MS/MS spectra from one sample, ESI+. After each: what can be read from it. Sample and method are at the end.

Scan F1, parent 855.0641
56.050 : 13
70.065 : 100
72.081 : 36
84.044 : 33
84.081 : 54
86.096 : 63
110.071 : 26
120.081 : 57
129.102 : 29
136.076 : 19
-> Fragments with one fitting formula: 110.071 C5H8N3+, 86.096 C5H12N+, 84.081 C5H10N+, 84.044 C4H6NO+, 72.081 C4H10N+, 70.065 C4H8N+, 56.050 C3H6N+. Possible markers: 110.071 (histidine immonium), 86.096 (leucine or isoleucine immonium), 84.081 (lysine or pipecolate immonium). No confident formula. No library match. Elutes at 320 s.

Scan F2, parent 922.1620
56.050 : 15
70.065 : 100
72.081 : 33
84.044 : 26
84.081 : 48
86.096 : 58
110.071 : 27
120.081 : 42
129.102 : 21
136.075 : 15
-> Fragments with one fitting formula: 110.071 C5H8N3+, 86.096 C5H12N+, 84.081 C5H10N+, 84.044 C4H6NO+, 72.081 C4H10N+, 70.065 C4H8N+, 56.050 C3H6N+. Possible markers: 110.071 (histidine immonium), 86.096 (leucine or isoleucine immonium), 84.081 (lysine or pipecolate immonium). No confident formula. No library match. Elutes at 321 s.

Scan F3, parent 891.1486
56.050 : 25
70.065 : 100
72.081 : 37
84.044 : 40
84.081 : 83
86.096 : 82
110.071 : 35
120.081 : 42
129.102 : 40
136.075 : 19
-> Fragments with one fitting formula: 110.071 C5H8N3+, 86.096 C5H12N+, 84.081 C5H10N+, 84.044 C4H6NO+, 72.081 C4H10N+, 70.065 C4H8N+, 56.050 C3H6N+. Possible markers: 110.071 (histidine immonium), 86.096 (leucine or isoleucine immonium), 84.081 (lysine or pipecolate immonium). No confident formula. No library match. Elutes at 321 s.

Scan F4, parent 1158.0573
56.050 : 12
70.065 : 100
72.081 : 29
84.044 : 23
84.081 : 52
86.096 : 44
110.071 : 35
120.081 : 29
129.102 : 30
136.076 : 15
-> Fragments with one fitting formula: 110.071 C5H8N3+, 86.096 C5H12N+, 84.081 C5H10N+, 84.044 C4H6NO+, 72.081 C4H10N+, 70.065 C4H8N+, 56.050 C3H6N+. Possible markers: 110.071 (histidine immonium), 86.096 (leucine or isoleucine immonium), 84.081 (lysine or pipecolate immonium). No confident formula. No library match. Elutes at 321 s.

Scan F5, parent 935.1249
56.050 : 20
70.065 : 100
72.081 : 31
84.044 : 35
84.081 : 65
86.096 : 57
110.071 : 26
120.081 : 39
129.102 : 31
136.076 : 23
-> Fragments with one fitting formula: 110.071 C5H8N3+, 86.096 C5H12N+, 84.081 C5H10N+, 84.044 C4H6NO+, 72.081 C4H10N+, 70.065 C4H8N+, 56.050 C3H6N+. Possible markers: 110.071 (histidine immonium), 86.096 (leucine or isoleucine immonium), 84.081 (lysine or pipecolate immonium). No confident formula. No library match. Elutes at 321 s.

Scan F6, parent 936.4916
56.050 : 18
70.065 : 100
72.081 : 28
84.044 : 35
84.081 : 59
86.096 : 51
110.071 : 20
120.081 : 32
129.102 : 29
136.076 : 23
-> Fragments with one fitting formula: 110.071 C5H8N3+, 86.096 C5H12N+, 84.081 C5H10N+, 84.044 C4H6NO+, 72.081 C4H10N+, 70.065 C4H8N+, 56.050 C3H6N+. Possible markers: 110.071 (histidine immonium), 86.096 (leucine or isoleucine immonium), 84.081 (lysine or pipecolate immonium). No confident formula. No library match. Elutes at 322 s.

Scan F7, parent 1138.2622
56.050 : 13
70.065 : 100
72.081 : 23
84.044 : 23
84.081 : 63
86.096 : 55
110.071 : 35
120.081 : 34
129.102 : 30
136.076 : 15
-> Fragments with one fitting formula: 110.071 C5H8N3+, 86.096 C5H12N+, 84.081 C5H10N+, 84.044 C4H6NO+, 72.081 C4H10N+, 70.065 C4H8N+, 56.050 C3H6N+. Possible markers: 110.071 (histidine immonium), 86.096 (leucine or isoleucine immonium), 84.081 (lysine or pipecolate immonium). No confident formula. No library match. Elutes at 322 s.

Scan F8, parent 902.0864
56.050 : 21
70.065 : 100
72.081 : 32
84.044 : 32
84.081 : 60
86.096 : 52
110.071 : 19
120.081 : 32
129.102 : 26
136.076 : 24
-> Fragments with one fitting formula: 110.071 C5H8N3+, 86.096 C5H12N+, 84.081 C5H10N+, 84.044 C4H6NO+, 72.081 C4H10N+, 70.065 C4H8N+, 56.050 C3H6N+. Possible markers: 110.071 (histidine immonium), 86.096 (leucine or isoleucine immonium), 84.081 (lysine or pipecolate immonium). No confident formula. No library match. Elutes at 322 s.

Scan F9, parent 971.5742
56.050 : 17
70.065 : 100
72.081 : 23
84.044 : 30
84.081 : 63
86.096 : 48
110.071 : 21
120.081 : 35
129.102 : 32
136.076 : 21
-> Fragments with one fitting formula: 110.071 C5H8N3+, 86.096 C5H12N+, 84.081 C5H10N+, 84.044 C4H6NO+, 72.081 C4H10N+, 70.065 C4H8N+, 56.050 C3H6N+. Possible markers: 110.071 (histidine immonium), 86.096 (leucine or isoleucine immonium), 84.081 (lysine or pipecolate immonium). No confident formula. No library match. Elutes at 322 s.

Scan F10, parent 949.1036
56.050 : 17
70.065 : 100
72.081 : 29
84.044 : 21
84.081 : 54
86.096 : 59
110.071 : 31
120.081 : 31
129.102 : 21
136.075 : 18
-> Fragments with one fitting formula: 110.071 C5H8N3+, 86.096 C5H12N+, 84.081 C5H10N+, 84.044 C4H6NO+, 72.081 C4H10N+, 70.065 C4H8N+, 56.050 C3H6N+. Possible markers: 110.071 (histidine immonium), 86.096 (leucine or isoleucine immonium), 84.081 (lysine or pipecolate immonium). No confident formula. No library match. Elutes at 323 s.

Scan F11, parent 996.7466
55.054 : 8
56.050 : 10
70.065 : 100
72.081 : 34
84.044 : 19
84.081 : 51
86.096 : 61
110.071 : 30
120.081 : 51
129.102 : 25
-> Fragments with one fitting formula: 110.071 C5H8N3+, 86.096 C5H12N+, 84.081 C5H10N+, 84.044 C4H6NO+, 72.081 C4H10N+, 70.065 C4H8N+, 56.050 C3H6N+, 55.054 C4H7+. Possible markers: 110.071 (histidine immonium), 86.096 (leucine or isoleucine immonium), 84.081 (lysine or pipecolate immonium). No confident formula. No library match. Elutes at 323 s.

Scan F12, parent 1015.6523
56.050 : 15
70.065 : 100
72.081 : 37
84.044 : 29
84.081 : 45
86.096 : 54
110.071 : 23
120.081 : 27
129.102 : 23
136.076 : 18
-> Fragments with one fitting formula: 110.071 C5H8N3+, 86.096 C5H12N+, 84.081 C5H10N+, 84.044 C4H6NO+, 72.081 C4H10N+, 70.065 C4H8N+, 56.050 C3H6N+. Possible markers: 110.071 (histidine immonium), 86.096 (leucine or isoleucine immonium), 84.081 (lysine or pipecolate immonium). No confident formula. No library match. Elutes at 323 s.

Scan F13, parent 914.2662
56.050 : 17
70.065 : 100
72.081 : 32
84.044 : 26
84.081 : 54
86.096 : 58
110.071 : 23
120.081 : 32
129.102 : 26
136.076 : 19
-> Fragments with one fitting formula: 110.071 C5H8N3+, 86.096 C5H12N+, 84.081 C5H10N+, 84.044 C4H6NO+, 72.081 C4H10N+, 70.065 C4H8N+, 56.050 C3H6N+. Possible markers: 110.071 (histidine immonium), 86.096 (leucine or isoleucine immonium), 84.081 (lysine or pipecolate immonium). No confident formula. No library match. Elutes at 323 s.

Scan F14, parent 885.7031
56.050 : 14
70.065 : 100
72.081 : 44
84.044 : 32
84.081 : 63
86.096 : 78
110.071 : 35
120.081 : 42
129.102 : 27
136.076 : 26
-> Fragments with one fitting formula: 110.071 C5H8N3+, 86.096 C5H12N+, 84.081 C5H10N+, 84.044 C4H6NO+, 72.081 C4H10N+, 70.065 C4H8N+, 56.050 C3H6N+. Possible markers: 110.071 (histidine immonium), 86.096 (leucine or isoleucine immonium), 84.081 (lysine or pipecolate immonium). No confident formula. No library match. Elutes at 324 s.

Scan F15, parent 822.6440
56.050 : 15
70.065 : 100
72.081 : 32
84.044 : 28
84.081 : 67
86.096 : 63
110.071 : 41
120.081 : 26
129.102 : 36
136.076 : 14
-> Fragments with one fitting formula: 110.071 C5H8N3+, 86.096 C5H12N+, 84.081 C5H10N+, 84.044 C4H6NO+, 72.081 C4H10N+, 70.065 C4H8N+, 56.050 C3H6N+. Possible markers: 110.071 (histidine immonium), 86.096 (leucine or isoleucine immonium), 84.081 (lysine or pipecolate immonium). No confident formula. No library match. Elutes at 325 s.

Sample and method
Sample origin: Mus musculus
Mass spectrometer: Q Exactive
Material: liver
Extract: 70% methanol
Title: BAAT knockout mouse metabolome
